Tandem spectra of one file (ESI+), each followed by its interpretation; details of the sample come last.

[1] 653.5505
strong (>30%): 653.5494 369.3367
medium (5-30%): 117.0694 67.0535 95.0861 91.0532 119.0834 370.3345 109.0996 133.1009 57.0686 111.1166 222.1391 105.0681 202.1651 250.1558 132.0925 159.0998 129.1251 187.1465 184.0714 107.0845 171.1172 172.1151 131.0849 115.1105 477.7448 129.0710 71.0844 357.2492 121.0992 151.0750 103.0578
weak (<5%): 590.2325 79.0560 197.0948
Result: Best ion formula, uncertain: C43H73O4+. RT 14.6 min.
Annotated peaks: 67.0535 C5H7+ | 91.0532 C7H7+ | 95.0861 C7H11+ | 107.0845 C8H11+ | 111.1166 C8H15+ | 117.0694 C9H9+ | 131.0849 C10H11+ | 132.0925 C10H12+• | 133.1009 C10H13+ | 151.0750 C9H11O2+ | 171.1172 C13H15+ | 222.1391 C17H18+• | 250.1558 C15H22O3+• | 369.3367 C23H45O3+ | 653.5494 precursor

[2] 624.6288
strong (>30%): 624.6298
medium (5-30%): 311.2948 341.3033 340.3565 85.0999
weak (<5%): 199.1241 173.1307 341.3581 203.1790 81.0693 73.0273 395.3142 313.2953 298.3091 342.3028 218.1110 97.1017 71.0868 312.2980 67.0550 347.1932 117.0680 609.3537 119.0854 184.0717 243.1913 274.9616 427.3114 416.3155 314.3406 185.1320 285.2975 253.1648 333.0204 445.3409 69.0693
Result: Best ion formula, uncertain: C40H82NO3+. RT 14.6 min.
Annotated peaks: 67.0550 C5H7+ | 69.0693 C5H9+ | 81.0693 C6H9+ | 97.1017 C7H13+ | 119.0854 C9H11+ | 203.1790 C15H23+ | 298.3091 C19H40NO+ | 311.2948 C20H39O2+ | 314.3406 C20H44NO+ | 340.3565 C22H46NO+ | 341.3033 C21H41O3+ | 624.6298 precursor

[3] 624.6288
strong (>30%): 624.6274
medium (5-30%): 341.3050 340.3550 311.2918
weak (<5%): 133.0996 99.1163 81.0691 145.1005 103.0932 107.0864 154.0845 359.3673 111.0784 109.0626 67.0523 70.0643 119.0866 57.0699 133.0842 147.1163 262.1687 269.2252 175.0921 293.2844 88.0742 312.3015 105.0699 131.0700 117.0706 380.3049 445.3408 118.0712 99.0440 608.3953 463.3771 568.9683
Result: Best ion formula, uncertain: C40H82NO3+. A better scan would help confirm this. RT 14.5 min.

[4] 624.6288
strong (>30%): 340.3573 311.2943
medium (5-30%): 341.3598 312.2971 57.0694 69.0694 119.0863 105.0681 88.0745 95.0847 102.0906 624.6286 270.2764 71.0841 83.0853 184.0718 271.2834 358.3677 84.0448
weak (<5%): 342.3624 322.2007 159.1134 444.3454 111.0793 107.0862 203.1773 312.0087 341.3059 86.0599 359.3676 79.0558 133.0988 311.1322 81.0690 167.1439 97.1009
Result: [M+H]+ of C40H81NO3; a weak lead is 2-[2-hydroxyethyl(octadecyl)amino]ethyl octadecanoate, CCCCCCCCCCCCCCCCCCN(CCO)CCOC(=O)CCCCCCCCCCCCCCCCC or something close to it. Class: Fatty Acyls. RT 14.6 min.
Annotated peaks: 57.0694 C4H9+ | 69.0694 C5H9+ | 83.0853 C6H11+ | 84.0448 C4H6NO+ | 95.0847 C7H11+ | 102.0906 C5H12NO+ | 107.0862 C8H11+ | 119.0863 C9H11+ | 311.2943 C20H39O2+ | 340.3573 C22H46NO+ | 358.3677 C22H48NO2+ | 624.6286 precursor
Structure candidates for C40H81NO3 [M+H]+, most likely first: 2-[2-hydroxyethyl(octadecyl)amino]ethyl octadecanoate, CCCCCCCCCCCCCCCCCCN(CCO)CCOC(=O)CCCCCCCCCCCCCCCCC 0.66 | something else 0.34

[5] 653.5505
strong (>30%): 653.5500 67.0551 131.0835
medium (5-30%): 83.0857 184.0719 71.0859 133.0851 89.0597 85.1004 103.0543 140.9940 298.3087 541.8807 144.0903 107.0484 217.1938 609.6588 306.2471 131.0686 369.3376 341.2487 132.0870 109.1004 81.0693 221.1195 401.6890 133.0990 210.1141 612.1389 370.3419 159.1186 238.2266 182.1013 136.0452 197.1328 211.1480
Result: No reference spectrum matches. Formula: undetermined. Fragments with one fitting formula: 109.1004 C8H13+, 103.0543 C8H7+, 89.0597 C4H9O2+, 85.1004 C6H13+, 83.0857 C6H11+, 81.0693 C6H9+, 71.0859 C5H11+. Often a marker: 89.0597 (polyethylene glycol unit); isomers are possible. RT 14.7 min.

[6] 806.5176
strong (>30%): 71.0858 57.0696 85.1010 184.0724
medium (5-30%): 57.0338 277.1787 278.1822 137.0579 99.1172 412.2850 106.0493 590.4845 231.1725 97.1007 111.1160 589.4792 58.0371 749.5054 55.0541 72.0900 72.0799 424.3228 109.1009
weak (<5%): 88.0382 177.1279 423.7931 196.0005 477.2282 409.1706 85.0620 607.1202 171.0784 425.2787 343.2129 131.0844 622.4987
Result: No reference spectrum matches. Formula: undetermined. Fragments with one fitting formula: 111.1160 C8H15+, 109.1009 C8H13+, 106.0493 C3H8NO3+, 99.1172 C7H15+, 97.1007 C7H13+, 85.1010 C6H13+, 72.0799 C4H10N+, 71.0858 C5H11+, 57.0696 C4H9+, 57.0338 C3H5O+, 55.0541 C4H7+. RT 14.7 min.

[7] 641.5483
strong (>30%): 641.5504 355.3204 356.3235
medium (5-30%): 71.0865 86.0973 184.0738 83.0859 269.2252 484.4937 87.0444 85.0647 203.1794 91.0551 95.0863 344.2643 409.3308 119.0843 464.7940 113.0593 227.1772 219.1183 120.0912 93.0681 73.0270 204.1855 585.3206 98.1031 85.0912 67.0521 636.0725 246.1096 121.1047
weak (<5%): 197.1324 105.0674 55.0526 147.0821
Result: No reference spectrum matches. Formula: undetermined. Fragments with one fitting formula: 95.0863 C7H11+, 91.0551 C7H7+, 87.0444 C4H7O2+, 83.0859 C6H11+. Often a marker: 91.0551 (benzyl or tropylium); isomers are possible. RT 14.6 min.

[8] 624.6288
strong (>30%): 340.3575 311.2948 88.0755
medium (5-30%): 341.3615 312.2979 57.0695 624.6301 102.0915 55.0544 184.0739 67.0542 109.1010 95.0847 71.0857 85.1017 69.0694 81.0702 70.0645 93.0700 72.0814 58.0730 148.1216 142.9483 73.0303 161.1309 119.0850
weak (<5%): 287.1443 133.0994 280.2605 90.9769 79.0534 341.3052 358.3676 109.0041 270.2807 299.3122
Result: [M+H]+ of C40H81NO3; a weak lead is 2-[2-hydroxyethyl(octadecyl)amino]ethyl octadecanoate, CCCCCCCCCCCCCCCCCCN(CCO)CCOC(=O)CCCCCCCCCCCCCCCCC or something close to it. RT 14.6 min.
Annotated peaks: 55.0544 C4H7+ | 57.0695 C4H9+ | 67.0542 C5H7+ | 69.0694 C5H9+ | 70.0645 C4H8N+ | 71.0857 C5H11+ | 72.0814 C4H10N+ | 79.0534 C6H7+ | 81.0702 C6H9+ | 85.1017 C6H13+ | 88.0755 C4H10NO+ | 93.0700 C7H9+ | 95.0847 C7H11+ | 102.0915 C5H12NO+ | 109.1010 C8H13+ | 119.0850 C9H11+ | 311.2948 C20H39O2+ | 340.3575 C22H46NO+ | 341.3052 C21H41O3+ | 358.3676 C22H48NO2+ | 624.6301 precursor
Structure candidates for C40H81NO3 [M+H]+, most likely first: 2-[2-hydroxyethyl(octadecyl)amino]ethyl octadecanoate, CCCCCCCCCCCCCCCCCCN(CCO)CCOC(=O)CCCCCCCCCCCCCCCCC 0.66 | something else 0.34

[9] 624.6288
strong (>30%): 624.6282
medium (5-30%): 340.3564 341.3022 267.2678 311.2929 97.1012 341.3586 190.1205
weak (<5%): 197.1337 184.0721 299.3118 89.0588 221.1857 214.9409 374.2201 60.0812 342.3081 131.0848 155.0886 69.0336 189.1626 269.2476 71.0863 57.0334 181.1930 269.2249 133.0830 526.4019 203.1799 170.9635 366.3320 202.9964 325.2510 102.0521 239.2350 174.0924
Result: Best ion formula, uncertain: C40H82NO3+. RT 14.6 min.
Annotated peaks: 57.0334 C3H5O+ | 60.0812 C3H10N+ | 69.0336 C4H5O+ | 71.0863 C5H11+ | 97.1012 C7H13+ | 131.0848 C10H11+ | 189.1626 C14H21+ | 203.1799 C15H23+ | 267.2678 C18H35O+ | 269.2476 C17H33O2+ | 311.2929 C20H39O2+ | 340.3564 C22H46NO+ | 624.6282 precursor

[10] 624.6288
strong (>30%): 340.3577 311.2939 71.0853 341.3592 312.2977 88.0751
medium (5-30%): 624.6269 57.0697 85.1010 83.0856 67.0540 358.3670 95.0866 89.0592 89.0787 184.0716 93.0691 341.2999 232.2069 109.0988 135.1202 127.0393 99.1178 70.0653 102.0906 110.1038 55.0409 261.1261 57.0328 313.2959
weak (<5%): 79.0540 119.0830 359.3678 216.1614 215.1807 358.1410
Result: [M+H]+ of C40H81NO3; a weak lead is 2-[2-hydroxyethyl(octadecyl)amino]ethyl octadecanoate, CCCCCCCCCCCCCCCCCCN(CCO)CCOC(=O)CCCCCCCCCCCCCCCCC or something close to it. RT 14.6 min.
Annotated peaks: 57.0328 C3H5O+ | 57.0697 C4H9+ | 67.0540 C5H7+ | 70.0653 C4H8N+ | 71.0853 C5H11+ | 79.0540 C6H7+ | 83.0856 C6H11+ | 85.1010 C6H13+ | 88.0751 C4H10NO+ | 93.0691 C7H9+ | 102.0906 C5H12NO+ | 232.2069 C16H26N+ | 311.2939 C20H39O2+ | 340.3577 C22H46NO+ | 358.3670 C22H48NO2+ | 624.6269 precursor
Structure candidates for C40H81NO3 [M+H]+, most likely first: 2-[2-hydroxyethyl(octadecyl)amino]ethyl octadecanoate, CCCCCCCCCCCCCCCCCCN(CCO)CCOC(=O)CCCCCCCCCCCCCCCCC 0.66 | something else 0.34

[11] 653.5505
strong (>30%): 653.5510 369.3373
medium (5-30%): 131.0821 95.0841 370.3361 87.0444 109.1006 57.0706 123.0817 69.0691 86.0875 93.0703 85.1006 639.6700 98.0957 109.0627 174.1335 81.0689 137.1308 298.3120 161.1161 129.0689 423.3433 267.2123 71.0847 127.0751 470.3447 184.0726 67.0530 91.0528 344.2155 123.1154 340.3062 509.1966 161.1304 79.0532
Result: Best ion formula, uncertain: C43H73O4+. A better scan would help confirm this. RT 14.6 min.

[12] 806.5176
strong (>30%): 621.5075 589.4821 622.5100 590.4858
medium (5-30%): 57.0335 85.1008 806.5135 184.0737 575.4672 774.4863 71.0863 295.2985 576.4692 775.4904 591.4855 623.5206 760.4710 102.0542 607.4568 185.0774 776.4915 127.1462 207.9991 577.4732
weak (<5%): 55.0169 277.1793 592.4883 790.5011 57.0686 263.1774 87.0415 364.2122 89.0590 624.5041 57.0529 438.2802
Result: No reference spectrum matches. Formula: undetermined. Fragments with one fitting formula: 102.0542 C4H8NO2+, 85.1008 C6H13+, 71.0863 C5H11+, 57.0335 C3H5O+. RT 14.5 min.

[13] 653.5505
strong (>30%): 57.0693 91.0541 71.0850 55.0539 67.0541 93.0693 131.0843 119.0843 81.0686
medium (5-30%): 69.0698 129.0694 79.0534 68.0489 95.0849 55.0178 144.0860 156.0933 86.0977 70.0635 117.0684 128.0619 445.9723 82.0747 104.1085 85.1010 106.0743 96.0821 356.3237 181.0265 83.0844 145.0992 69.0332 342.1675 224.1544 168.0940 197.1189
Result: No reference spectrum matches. Formula: undetermined. Fragments with one fitting formula: 129.0694 C10H9+, 95.0849 C7H11+, 93.0693 C7H9+, 91.0541 C7H7+, 85.1010 C6H13+, 79.0534 C6H7+, 71.0850 C5H11+, 69.0698 C5H9+, 68.0489 C4H6N+, 67.0541 C5H7+, 57.0693 C4H9+, 55.0539 C4H7+, 55.0178 C3H3O+. Often a marker: 91.0541 (benzyl or tropylium); isomers are possible. RT 14.6 min.

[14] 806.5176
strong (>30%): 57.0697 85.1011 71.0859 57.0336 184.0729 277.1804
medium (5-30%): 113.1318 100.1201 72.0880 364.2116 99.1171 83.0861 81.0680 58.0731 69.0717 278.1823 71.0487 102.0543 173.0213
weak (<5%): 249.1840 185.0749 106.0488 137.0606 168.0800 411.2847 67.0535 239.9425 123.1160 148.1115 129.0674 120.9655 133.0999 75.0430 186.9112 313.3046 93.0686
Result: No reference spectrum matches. Formula: undetermined. Fragments with one fitting formula: 113.1318 C8H17+, 102.0543 C4H8NO2+, 99.1171 C7H15+, 85.1011 C6H13+, 83.0861 C6H11+, 71.0859 C5H11+, 57.0697 C4H9+, 57.0336 C3H5O+. RT 14.6 min.

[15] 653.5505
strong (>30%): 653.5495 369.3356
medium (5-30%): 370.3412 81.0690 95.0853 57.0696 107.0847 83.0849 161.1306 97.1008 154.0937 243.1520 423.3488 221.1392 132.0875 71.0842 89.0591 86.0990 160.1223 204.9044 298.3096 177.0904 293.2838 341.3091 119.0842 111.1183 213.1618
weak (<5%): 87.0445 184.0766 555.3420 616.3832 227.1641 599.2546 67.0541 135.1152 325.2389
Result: Ion C43H73O4+, likely [M+H-H2O]+ of C43H74O5; structure open. A better scan would help confirm this. RT 14.6 min.
Annotated peaks: 57.0696 C4H9+ | 67.0541 C5H7+ | 81.0690 C6H9+ | 83.0849 C6H11+ | 87.0445 C4H7O2+ | 95.0853 C7H11+ | 97.1008 C7H13+ | 107.0847 C8H11+ | 177.0904 C11H13O2+ | 227.1641 C13H23O3+ | 293.2838 C20H37O+ | 325.2389 C19H33O4+ | 369.3356 C23H45O3+ | 423.3488 C26H47O4+ | 653.5495 precursor

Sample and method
Species: Tunicata
Mass spectrometer: 6545 Q-TOF LC/MS
Preparation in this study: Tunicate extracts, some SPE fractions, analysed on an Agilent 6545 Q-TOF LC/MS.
Method: Agilent 6545 Q-TOF LC/MS
Material: tunicate
Title: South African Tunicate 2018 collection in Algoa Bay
